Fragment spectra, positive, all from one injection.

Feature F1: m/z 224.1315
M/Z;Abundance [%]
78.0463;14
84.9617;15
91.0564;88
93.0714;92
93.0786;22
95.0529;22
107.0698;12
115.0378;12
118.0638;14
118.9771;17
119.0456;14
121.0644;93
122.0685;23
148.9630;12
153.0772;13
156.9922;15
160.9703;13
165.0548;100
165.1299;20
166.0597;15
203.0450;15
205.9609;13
Tentative composition C12H18NO3+. Estimated probability 0.74. Retention time: 16 s.
Annotated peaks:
  93.0714: C7H9+
  107.0698: C4H11O3+
  115.0378: C5H7O3+
  118.0638: C8H8N+
  121.0644: C8H9O+
  165.0548: C9H9O3+ loss of C3H9N

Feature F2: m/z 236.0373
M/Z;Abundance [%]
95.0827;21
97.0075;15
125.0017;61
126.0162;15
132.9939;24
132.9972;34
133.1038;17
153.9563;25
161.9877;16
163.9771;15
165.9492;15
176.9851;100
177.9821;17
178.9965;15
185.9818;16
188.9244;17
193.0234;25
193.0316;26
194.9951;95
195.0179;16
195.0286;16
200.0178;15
Mass differences fit HNCO to 193.0316. Retention time: 26 s.

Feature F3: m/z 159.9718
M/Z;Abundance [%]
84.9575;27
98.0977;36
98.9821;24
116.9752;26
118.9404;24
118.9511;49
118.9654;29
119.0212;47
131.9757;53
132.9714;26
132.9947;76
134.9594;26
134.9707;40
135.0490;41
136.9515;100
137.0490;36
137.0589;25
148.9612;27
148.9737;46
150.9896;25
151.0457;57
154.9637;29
Mass differences fit CO to 131.9757. Retention time: 34 s.

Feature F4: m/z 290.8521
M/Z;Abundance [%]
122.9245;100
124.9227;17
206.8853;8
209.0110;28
Likely inorganic or metal-containing ion. Estimated probability 0.80. Retention time: 38 s.

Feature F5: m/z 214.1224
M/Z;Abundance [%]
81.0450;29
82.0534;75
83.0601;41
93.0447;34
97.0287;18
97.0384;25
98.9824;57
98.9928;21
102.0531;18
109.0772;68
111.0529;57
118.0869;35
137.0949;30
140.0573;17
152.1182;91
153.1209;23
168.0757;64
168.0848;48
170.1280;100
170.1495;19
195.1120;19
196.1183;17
Unassigned. Retention time: 43 s.

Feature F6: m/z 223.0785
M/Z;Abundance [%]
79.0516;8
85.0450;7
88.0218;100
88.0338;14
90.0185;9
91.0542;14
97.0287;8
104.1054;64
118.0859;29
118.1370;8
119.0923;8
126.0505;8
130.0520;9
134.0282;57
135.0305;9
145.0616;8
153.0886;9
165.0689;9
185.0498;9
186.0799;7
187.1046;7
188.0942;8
[M+H]+ of C7H14N2O4S; best candidate, uncertain: Cystathionine, NC(CCSCC(N)C(=O)O)C(=O)O. Estimated probability 0.56. Retention time: 43 s.
Possible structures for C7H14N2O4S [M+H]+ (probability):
  Cystathionine, NC(CCSCC(N)C(=O)O)C(=O)O (0.56)
  not listed (0.44)
Annotated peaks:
  88.0218: C3H6NS+
  90.0185: C2H4NO3+
  91.0542: C7H7+
  97.0287: C5H5O2+
  104.1054: C5H14NO+
  118.0859: C5H12NO2+
  134.0282: C4H8NO2S+ loss of C3H7NO2
  145.0616: C5H9N2O3+ loss of C2H6OS
  153.0886: C4H13N2O4+ loss of C3H2S
  165.0689: C5H13N2O2S+ loss of C2H2O2

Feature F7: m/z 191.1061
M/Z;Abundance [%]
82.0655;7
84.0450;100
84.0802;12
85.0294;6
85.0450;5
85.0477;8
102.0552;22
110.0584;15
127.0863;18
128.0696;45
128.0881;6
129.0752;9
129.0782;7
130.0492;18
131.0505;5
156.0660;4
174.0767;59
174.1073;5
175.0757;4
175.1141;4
C7H15N2O4+; most likely C7H14N2O4 as [M+H]+. No structure assigned. A better scan would help confirm this. Estimated probability 0.89. Retention time: 50 s.
Possible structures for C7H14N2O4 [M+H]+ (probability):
  n5-(2-hydroxyethyl)-l-glutamine, NC(CCC(=O)NCCO)C(=O)O (0.33)
  not listed (0.67)
Annotated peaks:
  82.0655: C5H8N+
  84.0450: C4H6NO+
  84.0802: C5H10N+
  85.0294: C4H5O2+
  102.0552: C4H8NO2+ loss of C3H7NO2
  110.0584: C6H8NO+ loss of CH7NO3
  127.0863: C6H11N2O+ loss of CH2O2 + H2O
  128.0696: C6H10NO2+ loss of CH5NO2
  130.0492: C5H8NO3+ loss of C2H7NO
  156.0660: C7H10NO3+ loss of H2O + NH3
  174.0767: C7H12NO4+ loss of NH3

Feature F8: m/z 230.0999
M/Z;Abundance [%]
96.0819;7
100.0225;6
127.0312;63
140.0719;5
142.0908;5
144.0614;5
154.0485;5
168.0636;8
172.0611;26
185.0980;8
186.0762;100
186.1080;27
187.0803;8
Mass differences fit CO2 to 186.1080. Retention time: 54 s.

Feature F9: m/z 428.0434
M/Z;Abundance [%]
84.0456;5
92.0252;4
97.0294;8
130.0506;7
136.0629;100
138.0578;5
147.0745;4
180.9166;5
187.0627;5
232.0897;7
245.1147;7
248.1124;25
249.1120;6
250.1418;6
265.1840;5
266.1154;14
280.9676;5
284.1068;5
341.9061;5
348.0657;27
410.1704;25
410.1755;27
Likely Adenosine 5'-diphosphate, Nc1ncnc2c1ncn2C1OC(COP(=O)(O)OP(=O)(O)O)C(O)C1O or a close isomer (C10H15N5O10P2, [M+H]+). Likely class: Purine nucleotides. Estimated probability 0.88. Retention time: 66 s.
Possible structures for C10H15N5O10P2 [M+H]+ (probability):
  Adenosine 5'-diphosphate, Nc1ncnc2c1ncn2C1OC(COP(=O)(O)OP(=O)(O)O)C(O)C1O (0.36)
  Nc1ncnc2c1ncn2C1OC(CO)C(OP(=O)(O)OP(=O)(O)O)C1O (0.08)
  adenosine-2'-5'-diphosphate, Nc1ncnc2c1ncn2C1OC(COP(=O)(O)O)C(O)C1OP(=O)(O)O (0.06)
  Adenosine 3',5'-diphosphate, Nc1ncnc2c1ncn2C1OC(COP(=O)(O)O)C(OP(=O)(O)O)C1O (0.05)
  not listed (0.45)
Annotated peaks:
  84.0456: C4H6NO+
  97.0294: C5H5O2+
  130.0506: C5H8NO3+

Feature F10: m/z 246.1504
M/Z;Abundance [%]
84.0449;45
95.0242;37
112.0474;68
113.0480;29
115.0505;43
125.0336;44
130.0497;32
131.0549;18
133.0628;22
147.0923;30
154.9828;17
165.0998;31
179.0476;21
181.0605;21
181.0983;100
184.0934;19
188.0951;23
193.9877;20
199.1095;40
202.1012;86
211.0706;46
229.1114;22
Tentative composition C15H20NO2+. Some main peaks are unassigned, so the spectrum may be mixed. Retention time: 77 s.

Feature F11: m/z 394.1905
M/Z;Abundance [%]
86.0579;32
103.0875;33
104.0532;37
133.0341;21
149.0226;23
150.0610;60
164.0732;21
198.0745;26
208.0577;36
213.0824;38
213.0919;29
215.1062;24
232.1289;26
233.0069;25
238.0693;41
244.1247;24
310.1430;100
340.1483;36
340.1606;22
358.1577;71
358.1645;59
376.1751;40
Mass differences fit H2O to 376.1751, 2 H2O to 358.1645. By mass alone: 103.0875 C4H11N2O+. Retention time: 78 s.

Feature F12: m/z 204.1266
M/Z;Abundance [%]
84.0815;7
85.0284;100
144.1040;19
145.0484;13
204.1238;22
The ion is C9H18NO4+. Likely class: Carboxylic acids and derivatives. A better scan would help confirm this. Estimated probability 0.98. Retention time: 83 s.
Annotated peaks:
  84.0815: C5H10N+
  85.0284: C4H5O2+
  145.0484: C6H9O4+ loss of C3H9N
  204.1238: precursor

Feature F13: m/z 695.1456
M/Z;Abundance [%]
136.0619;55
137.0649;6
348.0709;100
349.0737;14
Tentative composition C20H29N10O14P2+. A better scan would help confirm this. Estimated probability 0.85. Retention time: 84 s.
Possible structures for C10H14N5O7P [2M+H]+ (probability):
  adenosine 5'-monophosphate, Nc1ncnc2c1ncn2C1OC(COP(=O)(O)O)C(O)C1O (0.30)
  3'-AMP, Nc1ncnc2c1ncn2C1OC(CO)C(OP(=O)(O)O)C1O (0.04)
  not listed (0.66)

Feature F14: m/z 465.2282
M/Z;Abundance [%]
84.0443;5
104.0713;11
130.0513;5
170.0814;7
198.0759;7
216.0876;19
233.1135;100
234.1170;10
C18H33N4O10+; most likely C9H16N2O5 as [2M+H]+. No structure assigned. This ion alone may not settle the call. Estimated probability 0.73. Retention time: 90 s.
Annotated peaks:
  84.0443: C4H6NO+
  104.0713: C4H10NO2+
  130.0513: C5H8NO3+
  170.0814: C8H12NO3+
  198.0759: C9H12NO4+
  216.0876: C9H14NO5+
  233.1135: C9H17N2O5+

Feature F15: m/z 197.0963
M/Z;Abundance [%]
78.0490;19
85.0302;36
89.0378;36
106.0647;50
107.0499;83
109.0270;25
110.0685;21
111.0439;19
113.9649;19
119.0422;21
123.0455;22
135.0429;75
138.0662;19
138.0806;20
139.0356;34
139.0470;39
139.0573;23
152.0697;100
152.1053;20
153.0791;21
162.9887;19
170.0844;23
Mass differences fit HCN to 170.0844. Retention time: 94 s.

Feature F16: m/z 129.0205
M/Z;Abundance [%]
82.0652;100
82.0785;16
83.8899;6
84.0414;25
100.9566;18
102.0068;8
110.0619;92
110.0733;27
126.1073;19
Tentative composition C5H5O4+. This ion alone may not settle the call. Some main peaks are unassigned, so the spectrum may be mixed. Retention time: 95 s.

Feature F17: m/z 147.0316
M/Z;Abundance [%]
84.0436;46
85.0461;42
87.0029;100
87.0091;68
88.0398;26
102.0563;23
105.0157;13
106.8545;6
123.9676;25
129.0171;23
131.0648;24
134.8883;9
Tentative composition C5H7O5+. A better scan would help confirm this. Some main peaks are unassigned, so the spectrum may be mixed. Retention time: 96 s.

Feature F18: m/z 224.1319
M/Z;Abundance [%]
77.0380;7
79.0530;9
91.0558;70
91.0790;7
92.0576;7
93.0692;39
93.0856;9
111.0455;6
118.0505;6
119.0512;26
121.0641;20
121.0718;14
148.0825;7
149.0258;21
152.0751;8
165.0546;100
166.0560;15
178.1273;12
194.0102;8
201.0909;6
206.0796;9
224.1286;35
Tentative composition C12H18NO3+. Estimated probability 0.90. Retention time: 98 s.
Annotated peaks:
  77.0380: C6H5+
  79.0530: C6H7+
  91.0558: C7H7+
  93.0692: C7H9+
  111.0455: C6H7O2+
  118.0505: C4H8NO3+
  119.0512: C8H7O+
  121.0641: C8H9O+
  165.0546: C9H9O3+ loss of C3H9N
  224.1286: precursor

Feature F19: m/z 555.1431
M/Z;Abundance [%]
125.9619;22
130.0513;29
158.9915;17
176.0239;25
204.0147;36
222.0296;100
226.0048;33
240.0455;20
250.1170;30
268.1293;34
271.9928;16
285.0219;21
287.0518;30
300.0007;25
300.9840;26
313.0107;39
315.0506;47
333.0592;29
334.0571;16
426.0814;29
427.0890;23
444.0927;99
Ranked ion formulas (unconfirmed): C22H27N4O11S+ (score 0.10, explains 100%). Retention time: 105 s.

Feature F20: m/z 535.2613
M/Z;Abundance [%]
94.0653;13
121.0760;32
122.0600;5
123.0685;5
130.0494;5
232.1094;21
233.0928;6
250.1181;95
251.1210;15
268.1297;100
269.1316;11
Tentative composition C24H35N6O8+. This ion alone may not settle the call. Estimated probability 0.53. Retention time: 107 s.
Annotated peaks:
  94.0653: C6H8N+
  121.0760: C7H9N2+
  122.0600: C7H8NO+
  130.0494: C5H8NO3+
  232.1094: C12H14N3O2+
  233.0928: C12H13N2O3+
  250.1181: C12H16N3O3+
  268.1297: C12H18N3O4+

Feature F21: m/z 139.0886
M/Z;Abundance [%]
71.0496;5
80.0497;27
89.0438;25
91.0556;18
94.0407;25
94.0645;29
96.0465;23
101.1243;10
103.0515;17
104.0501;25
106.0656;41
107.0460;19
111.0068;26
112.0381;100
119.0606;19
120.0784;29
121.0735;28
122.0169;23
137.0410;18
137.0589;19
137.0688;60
Tentative composition C7H11N2O+. A better scan would help confirm this. Some main peaks are unassigned, so the spectrum may be mixed. Retention time: 109 s.

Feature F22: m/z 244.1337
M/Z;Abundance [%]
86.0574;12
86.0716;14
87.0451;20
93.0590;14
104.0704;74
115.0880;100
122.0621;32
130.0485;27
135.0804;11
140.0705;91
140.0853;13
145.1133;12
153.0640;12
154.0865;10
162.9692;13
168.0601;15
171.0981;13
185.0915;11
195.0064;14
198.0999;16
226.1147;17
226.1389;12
Mass differences fit C5H7NO3 to 115.0880. By mass alone: 104.0704 C4H10NO2+, 87.0451 C4H7O2+. Retention time: 111 s.
